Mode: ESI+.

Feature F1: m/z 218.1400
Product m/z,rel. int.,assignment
56.0502,10,C3H6N+
81.0452,7,C4H5N2+
83.0608,12,C4H7N2+
95.0609,12,C5H7N2+
97.0765,10,C5H9N2+
109.0763,25,C6H9N2+
110.0715,11,C5H8N3+
121.0759,8,C7H9N2+ (loss of C4H7N3)
122.0712,24,C6H8N3+ (loss of C5H8N2)
124.0868,12,C6H10N3+ (loss of C5H6N2)
129.0836,6,
134.0712,10,C7H8N3+ (loss of C4H8N2)
135.0667,9,C6H7N4+ (loss of C5H9N)
136.0868,31,C7H10N3+ (loss of C4H6N2)
138.1022,13,C7H12N3+ (loss of C4H4N2)
149.0826,8,C7H9N4+ (loss of C4H7N)
150.1025,9,C8H12N3+ (loss of C3H4N2)
160.0871,8,C9H10N3+ (loss of C2H6N2)
162.1028,6,C9H12N3+ (loss of C2H4N2)
163.0973,11,C8H11N4+ (loss of C3H5N)
175.0986,19,C9H11N4+ (loss of C2H5N)
176.0928,13,C8H10N5+ (loss of C3H6)
176.1170,7,
177.1133,34,
180.0762,7,
201.0961,8,
201.1136,27,C11H13N4+ (loss of NH3)
218.1400,100,C11H16N5+ precursor
Assignment: Composition C11H16N5+; not identified further. A better scan would help confirm this. RT 11.2 min.

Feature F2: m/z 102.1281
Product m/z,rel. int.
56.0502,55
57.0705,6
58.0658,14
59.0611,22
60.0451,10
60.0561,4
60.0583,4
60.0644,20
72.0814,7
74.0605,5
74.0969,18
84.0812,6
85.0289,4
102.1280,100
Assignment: Composition C6H16N+; not identified further. RT 11.3 min.

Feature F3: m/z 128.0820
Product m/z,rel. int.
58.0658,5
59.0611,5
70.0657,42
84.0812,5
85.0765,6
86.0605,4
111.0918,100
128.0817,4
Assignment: Ion formula probably C5H10N3O+. Some main peaks are unassigned, so the spectrum may be mixed. RT 11.2 min.

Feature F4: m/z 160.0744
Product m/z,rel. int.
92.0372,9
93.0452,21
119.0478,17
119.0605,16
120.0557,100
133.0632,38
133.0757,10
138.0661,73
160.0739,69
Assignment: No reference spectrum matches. No formula scored well. Precursor loses HCN to 133.0632. Small ions: 120.0557 C6H6N3+, 119.0605 C7H7N2+, 93.0452 C5H5N2+. RT 11.2 min.

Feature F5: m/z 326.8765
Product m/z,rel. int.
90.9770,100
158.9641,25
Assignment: Likely salt cluster ion: C2H6O6Cl2Na4K+. RT 11.1 min.

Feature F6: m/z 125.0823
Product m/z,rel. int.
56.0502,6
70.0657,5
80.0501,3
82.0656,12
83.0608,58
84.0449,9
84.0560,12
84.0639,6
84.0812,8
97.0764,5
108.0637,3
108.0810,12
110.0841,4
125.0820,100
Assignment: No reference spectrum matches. Candidate ion formulas, none certain: C5H9N4+ (57% of fragment height). Top candidate: [M+H]+ of C5H8N4. Assuming C5H9N4+: fragment formulas: 84.0560 C3H6N3+, 83.0608 C4H7N2+, 70.0657 C4H8N+, 56.0502 C3H6N+. RT 11.0 min.

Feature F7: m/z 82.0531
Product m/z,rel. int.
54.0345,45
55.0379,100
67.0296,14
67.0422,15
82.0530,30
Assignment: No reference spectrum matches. No formula scored well. Small ions: 67.0296 C3H3N2+, 54.0345 C3H4N+. RT 11.3 min.

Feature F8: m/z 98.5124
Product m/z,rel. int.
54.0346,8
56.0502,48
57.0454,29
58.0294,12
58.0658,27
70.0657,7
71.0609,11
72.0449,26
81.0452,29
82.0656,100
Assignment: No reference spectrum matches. No formula scored well. RT 11.2 min.

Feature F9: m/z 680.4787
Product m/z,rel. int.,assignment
57.0706,41,C4H9+ (piece *C(C)(C)C)
147.1169,5,C11H15+
251.0465,9,C12H12O4P+
327.0773,78,C18H16O4P+
383.1395,55,
439.2023,100,C26H32O4P+
495.2647,67,C30H40O4P+
551.3284,21,C34H48O4P+
607.3909,49,C38H56O4P+ (loss of C4H11N)
663.4523,37,C42H64O4P+ (loss of NH3)
Assignment: [M+NH4]+ of C42H63O4P, probably Tris(2,4-di-tert-butylphenyl)phosphate, CC(C)(C)c1ccc(OP(=O)(Oc2ccc(C(C)(C)C)cc2C(C)(C)C)Oc2ccc(C(C)(C)C)cc2C(C)(C)C)c(C(C)(C)C)c1. RT 11.0 min.
Structure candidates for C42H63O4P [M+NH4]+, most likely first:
  Tris(2,4-di-tert-butylphenyl)phosphate, CC(C)(C)c1ccc(OP(=O)(Oc2ccc(C(C)(C)C)cc2C(C)(C)C)Oc2ccc(C(C)(C)C)cc2C(C)(C)C)c(C(C)(C)C)c1 (0.82)
  none of these (0.18)

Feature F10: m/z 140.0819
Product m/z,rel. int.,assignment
56.0502,34,C3H6N+ (loss of C3H4N2O)
57.0455,9,C2H5N2+ (loss of C4H5NO)
58.0657,25,C3H8N+ (loss of C3H2N2O)
59.0611,56,C2H7N2+ (loss of C4H3NO)
59.9309,47,
60.0450,12,C2H6NO+ (loss of C4H4N2)
69.0706,7,C5H9+ (loss of CHN3O)
70.0657,100,C4H8N+ (loss of C2H2N2O)
72.0812,8,C4H10N+ (loss of C2N2O)
83.0608,34,C4H7N2+ (loss of C2H3NO)
84.0812,80,C5H10N+ (loss of CN2O)
87.0921,8,
96.0555,7,C4H6N3+ (loss of C2H4O)
96.0810,15,
97.0761,9,C5H9N2+ (loss of HNCO)
98.0715,31,C4H8N3+ (loss of C2H2O)
98.0964,9,
99.0919,12,
100.0509,90,C3H6N3O+ (loss of C3H4)
100.0872,71,
101.0715,8,C4H9N2O+ (loss of C2HN)
111.0917,28,
112.0874,52,C5H10N3+ (loss of CO)
113.9637,10,
114.0917,9,
118.9675,98,
124.0861,8,
125.1072,56,
Assignment: Ion formula probably C6H10N3O+. RT 11.3 min.

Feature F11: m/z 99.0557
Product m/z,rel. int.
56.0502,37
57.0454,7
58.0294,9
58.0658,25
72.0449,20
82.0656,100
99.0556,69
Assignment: C4H7N2O+; most likely C4H6N2O as [M+H]+. No structure assigned. RT 11.2 min.

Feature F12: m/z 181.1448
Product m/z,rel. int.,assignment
56.0501,25,C3H6N+
57.9354,15,
59.0610,15,C2H7N2+
68.0501,13,C4H6N+
70.0656,23,C4H8N+
82.0655,13,C5H8N+ (loss of C4H9N3)
83.0610,12,C4H7N2+ (loss of C5H10N2)
84.0812,13,C5H10N+ (loss of C4H7N3)
85.0765,13,C4H9N2+ (loss of C5H8N2)
95.0607,16,C5H7N2+ (loss of C4H10N2)
97.0763,40,C5H9N2+ (loss of C4H8N2)
98.0717,24,C4H8N3+ (loss of C5H9N)
99.0555,100,
109.0763,14,C6H9N2+ (loss of C3H8N2)
110.0715,17,C5H8N3+ (loss of C4H9N)
111.0916,27,C6H11N2+ (loss of C3H6N2)
111.9685,12,
112.0874,23,C5H10N3+ (loss of C4H7N)
116.9721,78,
122.0714,29,C6H8N3+ (loss of C3H9N)
123.0917,43,C7H11N2+ (loss of C2H6N2)
124.0868,13,C6H10N3+ (loss of C3H7N)
138.1025,33,C7H12N3+ (loss of C2H5N)
139.0972,42,C6H11N4+ (loss of C3H6)
139.9879,60,
140.1183,13,C7H14N3+ (loss of C2H3N)
164.1179,55,C9H14N3+ (loss of NH3)
181.1446,78,C9H17N4+ precursor
Assignment: Ion formula probably C9H17N4+. RT 11.1 min.

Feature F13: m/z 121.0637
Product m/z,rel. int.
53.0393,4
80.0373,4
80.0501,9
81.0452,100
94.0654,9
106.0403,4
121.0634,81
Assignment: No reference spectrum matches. No formula scored well. Small ions: 81.0452 C4H5N2+, 80.0501 C5H6N+. RT 11.1 min.

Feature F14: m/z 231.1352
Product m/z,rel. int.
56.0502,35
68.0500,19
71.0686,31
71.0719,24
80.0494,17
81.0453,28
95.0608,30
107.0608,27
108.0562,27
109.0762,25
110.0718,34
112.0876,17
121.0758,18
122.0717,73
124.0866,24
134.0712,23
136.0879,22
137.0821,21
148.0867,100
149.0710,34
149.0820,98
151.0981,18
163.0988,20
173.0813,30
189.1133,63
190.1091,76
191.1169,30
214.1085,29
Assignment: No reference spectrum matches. Candidate ion formulas, none certain: C11H15N6+ (83% of fragment height). Assuming C11H15N6+: fragments: 214.1085 C11H12N5+, 190.1091 C9H12N5+, 189.1133 C10H13N4+, 163.0988 C8H11N4+, 151.0981 C7H11N4+, 149.0820 C7H9N4+, 148.0867 C8H10N3+, 137.0821 C6H9N4+, 136.0879 C7H10N3+, 134.0712 C7H8N3+, 124.0866 C6H10N3+, 122.0717 C6H8N3+, 121.0758 C7H9N2+, 112.0876 C5H10N3+, 110.0718 C5H8N3+, 109.0762 C6H9N2+, 108.0562 C5H6N3+, 107.0608 C6H7N2+, 95.0608 C5H7N2+, 81.0453 C4H5N2+, 80.0494 C5H6N+, 68.0500 C4H6N+, 56.0502 C3H6N+. Precursor loses NH3 to 214.1085. RT 11.2 min.

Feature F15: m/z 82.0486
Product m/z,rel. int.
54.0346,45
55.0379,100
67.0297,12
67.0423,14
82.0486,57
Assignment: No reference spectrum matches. No formula scored well. Precursor loses HCN to 55.0379. RT 11.0 min.

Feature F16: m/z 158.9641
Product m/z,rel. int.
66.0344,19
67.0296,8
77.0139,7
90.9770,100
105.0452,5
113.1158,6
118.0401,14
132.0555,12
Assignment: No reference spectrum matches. No formula scored well. RT 11.2 min.

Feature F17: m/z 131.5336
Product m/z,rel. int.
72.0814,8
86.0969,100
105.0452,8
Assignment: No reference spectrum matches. No formula scored well. RT 11.2 min.

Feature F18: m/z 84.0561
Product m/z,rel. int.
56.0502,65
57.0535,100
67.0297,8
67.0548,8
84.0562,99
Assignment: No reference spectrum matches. No formula scored well. Small ions: 67.0548 C5H7+, 67.0297 C3H3N2+, 56.0502 C3H6N+. RT 11.1 min.

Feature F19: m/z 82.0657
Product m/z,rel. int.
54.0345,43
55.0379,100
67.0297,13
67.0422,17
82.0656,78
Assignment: C5H8N+; most likely C5H7N as [M+H]+. No structure assigned. RT 11.2 min.

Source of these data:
Instrument: Q Exactive Plus
This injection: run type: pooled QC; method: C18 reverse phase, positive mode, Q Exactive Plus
Data set: Universtiy of Oklahoma USA soils 2019
